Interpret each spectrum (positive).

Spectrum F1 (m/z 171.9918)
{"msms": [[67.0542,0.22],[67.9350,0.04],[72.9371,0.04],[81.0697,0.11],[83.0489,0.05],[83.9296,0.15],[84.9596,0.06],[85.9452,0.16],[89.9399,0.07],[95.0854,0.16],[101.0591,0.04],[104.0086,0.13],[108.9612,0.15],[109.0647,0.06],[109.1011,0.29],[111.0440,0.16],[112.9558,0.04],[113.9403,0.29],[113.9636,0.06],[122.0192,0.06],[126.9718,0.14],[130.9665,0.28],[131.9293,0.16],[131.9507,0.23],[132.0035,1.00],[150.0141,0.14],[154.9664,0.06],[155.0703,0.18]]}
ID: Formula: undetermined. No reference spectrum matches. tR 239 s.

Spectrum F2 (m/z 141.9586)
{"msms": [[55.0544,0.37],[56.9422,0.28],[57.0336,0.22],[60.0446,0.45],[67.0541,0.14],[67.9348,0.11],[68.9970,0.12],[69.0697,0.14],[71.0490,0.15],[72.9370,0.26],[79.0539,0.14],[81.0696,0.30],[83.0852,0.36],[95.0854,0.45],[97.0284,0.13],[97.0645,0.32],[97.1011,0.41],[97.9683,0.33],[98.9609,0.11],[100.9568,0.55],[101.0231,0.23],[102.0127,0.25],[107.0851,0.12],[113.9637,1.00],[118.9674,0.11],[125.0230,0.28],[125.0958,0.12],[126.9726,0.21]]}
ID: Likely iron adduct ion: FeC3H4NO2+. Confidence 0.97. tR 242 s.

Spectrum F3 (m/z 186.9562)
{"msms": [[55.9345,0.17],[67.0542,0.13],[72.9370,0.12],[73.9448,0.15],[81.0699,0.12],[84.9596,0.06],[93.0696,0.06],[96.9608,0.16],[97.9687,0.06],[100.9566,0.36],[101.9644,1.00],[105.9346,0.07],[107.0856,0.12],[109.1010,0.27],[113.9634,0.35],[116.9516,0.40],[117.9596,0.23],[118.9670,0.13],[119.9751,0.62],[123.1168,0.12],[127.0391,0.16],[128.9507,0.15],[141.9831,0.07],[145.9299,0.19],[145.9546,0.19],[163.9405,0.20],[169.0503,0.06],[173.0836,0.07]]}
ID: Reads as inorganic or metal-containing ion. Confidence 0.80. tR 243 s.

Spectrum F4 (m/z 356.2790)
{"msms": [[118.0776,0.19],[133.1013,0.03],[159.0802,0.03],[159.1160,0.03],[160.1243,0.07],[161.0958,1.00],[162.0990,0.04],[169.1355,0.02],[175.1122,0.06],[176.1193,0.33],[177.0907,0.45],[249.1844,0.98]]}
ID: Tentatively 1,4-bis(2-tert-butylperoxypropan-2-yl)benzene, CC(C)(C)OOC(C)(C)c1ccc(C(C)(C)OOC(C)(C)C)cc1 (C20H34O4, [M+NH4]+). Confidence 0.57. tR 243 s.
Peaks:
- 177.0907 C11H13O2+ loss of C9H25NO2
- 176.1193 C12H16O+•
- 175.1122 C12H15O+ loss of C8H23NO3
- 161.0958 C11H13O+ loss of C9H25NO3
- 118.0776 C9H10+•
Ranked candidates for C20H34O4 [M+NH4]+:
- 1,4-bis(2-tert-butylperoxypropan-2-yl)benzene, CC(C)(C)OOC(C)(C)c1ccc(C(C)(C)OOC(C)(C)C)cc1: 0.57
- something else: 0.43

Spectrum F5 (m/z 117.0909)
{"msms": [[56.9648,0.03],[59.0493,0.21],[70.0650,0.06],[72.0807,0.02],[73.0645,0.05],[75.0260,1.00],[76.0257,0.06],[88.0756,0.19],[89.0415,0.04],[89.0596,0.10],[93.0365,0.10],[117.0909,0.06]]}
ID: The ion is C6H13O2+. This scan alone may not settle the call. Much of the strong signal is not assigned to this ion. tR 244 s.

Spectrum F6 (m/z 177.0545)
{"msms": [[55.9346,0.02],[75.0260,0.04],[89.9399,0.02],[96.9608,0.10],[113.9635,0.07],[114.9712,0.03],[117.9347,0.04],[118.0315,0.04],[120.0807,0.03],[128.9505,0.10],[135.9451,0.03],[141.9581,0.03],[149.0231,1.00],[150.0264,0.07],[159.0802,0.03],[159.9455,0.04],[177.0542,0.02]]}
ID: Tentatively Monoethyl phthalate, CCOC(=O)c1ccccc1C(=O)O (C10H10O4, [M+H-H2O]+). Confidence 0.52. tR 244 s.
Peaks:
- 177.0542 C10H9O3+ precursor
- 149.0231 C8H5O3+ loss of C2H4
Ranked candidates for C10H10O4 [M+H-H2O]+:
- Monoethyl phthalate, CCOC(=O)c1ccccc1C(=O)O: 0.52
- something else: 0.48

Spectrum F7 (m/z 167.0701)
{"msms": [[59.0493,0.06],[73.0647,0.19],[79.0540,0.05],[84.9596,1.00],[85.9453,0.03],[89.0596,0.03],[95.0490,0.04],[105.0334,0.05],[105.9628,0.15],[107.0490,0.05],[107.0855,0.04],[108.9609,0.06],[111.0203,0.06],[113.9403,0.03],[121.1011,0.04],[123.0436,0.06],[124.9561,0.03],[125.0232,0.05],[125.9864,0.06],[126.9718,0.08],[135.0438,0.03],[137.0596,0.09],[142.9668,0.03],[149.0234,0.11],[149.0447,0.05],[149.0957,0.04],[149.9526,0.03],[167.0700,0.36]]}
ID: C9H11O3+; most likely C9H10O3 as [M+H]+. No structure assigned. Much of the strong signal is not assigned to this ion. tR 244 s.

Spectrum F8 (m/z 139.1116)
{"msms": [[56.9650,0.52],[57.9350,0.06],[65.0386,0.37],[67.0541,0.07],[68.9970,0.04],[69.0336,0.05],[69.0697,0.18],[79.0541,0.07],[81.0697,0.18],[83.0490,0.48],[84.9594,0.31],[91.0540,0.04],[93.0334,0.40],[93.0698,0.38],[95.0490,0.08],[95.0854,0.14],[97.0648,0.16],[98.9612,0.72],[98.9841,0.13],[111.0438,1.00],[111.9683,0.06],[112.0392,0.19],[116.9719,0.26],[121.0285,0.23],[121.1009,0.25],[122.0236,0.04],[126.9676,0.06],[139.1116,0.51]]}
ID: The ion is C9H15O+. Much of the strong signal is not assigned to this ion. tR 244 s.

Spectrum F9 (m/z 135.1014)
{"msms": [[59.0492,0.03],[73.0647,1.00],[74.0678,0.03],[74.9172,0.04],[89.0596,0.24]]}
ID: [M+H]+ of C6H14O3, probably 2-(2-Ethoxyethoxy)ethanol, CCOCCOCCO. Class: Organooxygen compounds. Confidence 0.80. tR 244 s.
Peaks:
- 89.0596 C4H9O2+ loss of C2H6O
- 73.0647 C4H9O+ loss of C2H6O2
Ranked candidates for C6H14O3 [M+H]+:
- 2-(2-Ethoxyethoxy)ethanol, CCOCCOCCO: 0.80
- something else: 0.20

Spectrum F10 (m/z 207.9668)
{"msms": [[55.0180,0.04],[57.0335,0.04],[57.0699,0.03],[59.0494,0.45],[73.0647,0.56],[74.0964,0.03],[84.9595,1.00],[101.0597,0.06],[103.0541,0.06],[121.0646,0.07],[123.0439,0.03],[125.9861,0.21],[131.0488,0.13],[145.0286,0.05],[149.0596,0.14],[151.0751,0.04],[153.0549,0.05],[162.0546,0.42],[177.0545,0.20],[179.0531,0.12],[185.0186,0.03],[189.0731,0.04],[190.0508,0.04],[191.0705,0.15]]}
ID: Formula: undetermined. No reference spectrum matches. tR 245 s.

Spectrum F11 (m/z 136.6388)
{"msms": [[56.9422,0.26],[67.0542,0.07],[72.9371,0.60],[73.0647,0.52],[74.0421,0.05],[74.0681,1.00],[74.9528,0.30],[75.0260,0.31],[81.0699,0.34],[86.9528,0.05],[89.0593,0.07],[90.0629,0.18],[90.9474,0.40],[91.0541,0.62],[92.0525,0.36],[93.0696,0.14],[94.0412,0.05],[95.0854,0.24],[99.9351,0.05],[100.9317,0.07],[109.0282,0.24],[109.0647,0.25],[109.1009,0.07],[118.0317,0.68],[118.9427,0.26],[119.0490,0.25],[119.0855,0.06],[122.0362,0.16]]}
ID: Formula: undetermined. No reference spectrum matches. tR 245 s.

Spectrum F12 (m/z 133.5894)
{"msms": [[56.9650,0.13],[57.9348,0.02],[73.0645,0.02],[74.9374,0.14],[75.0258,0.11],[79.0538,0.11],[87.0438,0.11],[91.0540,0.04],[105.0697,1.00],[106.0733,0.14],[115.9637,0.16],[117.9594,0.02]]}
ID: Formula: undetermined. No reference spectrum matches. tR 245 s.

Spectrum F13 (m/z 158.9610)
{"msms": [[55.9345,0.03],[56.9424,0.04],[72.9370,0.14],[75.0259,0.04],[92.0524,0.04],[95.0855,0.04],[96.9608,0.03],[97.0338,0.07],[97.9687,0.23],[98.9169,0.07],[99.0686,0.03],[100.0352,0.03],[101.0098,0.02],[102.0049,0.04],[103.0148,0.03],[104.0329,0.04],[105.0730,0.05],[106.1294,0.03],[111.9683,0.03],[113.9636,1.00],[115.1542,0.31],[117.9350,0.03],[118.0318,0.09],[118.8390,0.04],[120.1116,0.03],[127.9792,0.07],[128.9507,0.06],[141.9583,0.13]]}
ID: Reads as inorganic or metal-containing ion. Confidence 0.80. tR 245 s.

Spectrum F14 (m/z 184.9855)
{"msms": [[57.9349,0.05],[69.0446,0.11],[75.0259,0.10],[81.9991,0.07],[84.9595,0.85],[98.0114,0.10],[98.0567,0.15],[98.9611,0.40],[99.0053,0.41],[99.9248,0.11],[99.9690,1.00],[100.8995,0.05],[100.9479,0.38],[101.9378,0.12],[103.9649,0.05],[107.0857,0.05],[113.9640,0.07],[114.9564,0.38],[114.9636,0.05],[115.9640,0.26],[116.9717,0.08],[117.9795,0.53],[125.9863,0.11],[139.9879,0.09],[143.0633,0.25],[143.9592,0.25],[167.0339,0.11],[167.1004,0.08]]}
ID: Reads as inorganic or metal-containing ion. Confidence 0.80. tR 246 s.

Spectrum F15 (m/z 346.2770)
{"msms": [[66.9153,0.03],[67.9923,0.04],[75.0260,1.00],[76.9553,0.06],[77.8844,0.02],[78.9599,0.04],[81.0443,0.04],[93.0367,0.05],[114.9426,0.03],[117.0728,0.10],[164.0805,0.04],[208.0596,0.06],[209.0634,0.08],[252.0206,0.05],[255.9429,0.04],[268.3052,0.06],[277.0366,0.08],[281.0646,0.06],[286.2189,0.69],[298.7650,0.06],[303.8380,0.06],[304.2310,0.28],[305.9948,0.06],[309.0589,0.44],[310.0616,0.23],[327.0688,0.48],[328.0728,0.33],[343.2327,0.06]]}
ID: Tentative composition C19H40NO2S+. Confidence 0.51. tR 246 s.
Peaks:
- 304.2310 C16H34NO2S+ loss of C3H6
- 286.2189 C16H32NOS+ loss of C3H8O
- 117.0728 C6H13S+
- 93.0367 C3H9OS+
- 75.0260 C3H7S+

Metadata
Listed for the study as a whole: Aspergillaceae sp., Meruliaceae sp.
MS platform: Q Exactive Plus
Preparation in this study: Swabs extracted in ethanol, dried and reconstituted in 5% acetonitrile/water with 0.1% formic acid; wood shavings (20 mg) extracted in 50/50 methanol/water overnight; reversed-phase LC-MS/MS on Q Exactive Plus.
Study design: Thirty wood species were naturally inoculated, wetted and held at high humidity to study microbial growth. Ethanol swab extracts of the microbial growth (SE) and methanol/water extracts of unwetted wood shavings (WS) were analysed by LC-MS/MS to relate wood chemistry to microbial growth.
Extract: 50/50 methanol/water
Material: unwetted wood shavings
Dataset: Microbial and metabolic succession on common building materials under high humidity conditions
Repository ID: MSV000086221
